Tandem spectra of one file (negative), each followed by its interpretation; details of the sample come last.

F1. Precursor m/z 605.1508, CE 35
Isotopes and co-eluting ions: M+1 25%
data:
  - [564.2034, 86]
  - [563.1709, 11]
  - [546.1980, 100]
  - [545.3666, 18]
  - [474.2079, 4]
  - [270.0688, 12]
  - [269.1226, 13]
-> Best ion formula, uncertain: C28H29O15-. A better scan would help confirm this. Much of the strong signal is not assigned to this ion. Eluted at 2879 s.

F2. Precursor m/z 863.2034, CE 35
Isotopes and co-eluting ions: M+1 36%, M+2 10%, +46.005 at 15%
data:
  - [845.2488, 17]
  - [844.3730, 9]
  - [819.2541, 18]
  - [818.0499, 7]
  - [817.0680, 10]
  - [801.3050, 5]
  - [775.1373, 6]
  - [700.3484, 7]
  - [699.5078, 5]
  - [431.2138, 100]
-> Best ion formula, uncertain: C42H39O20-. Eluted at 2874 s.

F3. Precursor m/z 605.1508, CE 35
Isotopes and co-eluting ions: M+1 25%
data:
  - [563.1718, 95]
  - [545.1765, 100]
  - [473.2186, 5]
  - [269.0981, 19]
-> Best ion formula, uncertain: C28H29O15-. A better scan would help confirm this. Much of the strong signal is not assigned to this ion. Eluted at 2879 s.

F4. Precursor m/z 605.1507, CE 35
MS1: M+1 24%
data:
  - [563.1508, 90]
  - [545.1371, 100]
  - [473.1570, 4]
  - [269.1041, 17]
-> Best ion formula, uncertain: C28H29O15-. A better scan would help confirm this. Much of the strong signal is not assigned to this ion. Eluted at 2877 s.

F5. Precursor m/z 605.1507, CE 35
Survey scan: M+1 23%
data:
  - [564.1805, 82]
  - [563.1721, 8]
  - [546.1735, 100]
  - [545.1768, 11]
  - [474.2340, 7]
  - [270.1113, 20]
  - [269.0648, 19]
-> Best ion formula, uncertain: C28H29O15-. A better scan would help confirm this. Much of the strong signal is not assigned to this ion. Eluted at 2881 s.

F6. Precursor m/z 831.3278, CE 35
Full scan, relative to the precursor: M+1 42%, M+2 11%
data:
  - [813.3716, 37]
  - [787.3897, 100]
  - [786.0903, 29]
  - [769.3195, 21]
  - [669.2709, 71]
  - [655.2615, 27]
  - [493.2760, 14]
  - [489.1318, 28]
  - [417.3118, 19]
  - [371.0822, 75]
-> Best ion formula, uncertain: C38H55O20-. A better scan would help confirm this. Eluted at 2878 s.

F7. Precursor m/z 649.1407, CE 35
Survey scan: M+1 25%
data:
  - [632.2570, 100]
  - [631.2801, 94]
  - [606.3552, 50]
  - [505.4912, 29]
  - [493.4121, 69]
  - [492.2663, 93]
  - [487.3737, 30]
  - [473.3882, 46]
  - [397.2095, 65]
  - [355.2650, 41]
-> Best ion formula, uncertain: C29H29O17-. This ion alone may not settle the call. Much of the strong signal is not assigned to this ion. Eluted at 2882 s.

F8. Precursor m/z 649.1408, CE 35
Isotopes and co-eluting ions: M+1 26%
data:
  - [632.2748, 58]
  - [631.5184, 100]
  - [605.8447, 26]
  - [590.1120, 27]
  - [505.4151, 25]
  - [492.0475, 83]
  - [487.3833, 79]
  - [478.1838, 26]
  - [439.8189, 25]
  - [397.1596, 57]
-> Best ion formula, uncertain: C29H29O17-. This ion alone may not settle the call. Much of the strong signal is not assigned to this ion. Eluted at 2880 s.

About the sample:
Listed for the study as a whole: Petroselinum crispum, blank sample
MS platform: LTQ-FT (Thermo Fisher Scientific)
This injection: cultivar: Paramount; treatment: greenhouse grown, 15N labeled; tissue: shoot; organism: Petroselinum crispum
Dataset: LC-MS analysis of parsley
Repository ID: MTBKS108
